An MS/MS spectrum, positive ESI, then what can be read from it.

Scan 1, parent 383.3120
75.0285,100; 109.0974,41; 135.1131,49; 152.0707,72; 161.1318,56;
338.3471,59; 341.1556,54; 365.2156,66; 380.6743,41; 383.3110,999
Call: Best ion formula, uncertain: C21H44NaO4+. Another ion of the same compound would help confirm this. It comes off at 460 s.

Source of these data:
Source: Homo sapiens
Acquired on: maXis impact HD
Study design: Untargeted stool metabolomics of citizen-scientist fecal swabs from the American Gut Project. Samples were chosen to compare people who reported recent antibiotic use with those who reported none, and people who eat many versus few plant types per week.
Material: stool (fecal swab)
Extract: 90% ethanol-water
Method: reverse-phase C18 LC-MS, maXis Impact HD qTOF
Study: American Gut Phase 1 - Metabolomics
Keywords: human, stool, fecal, metabolome
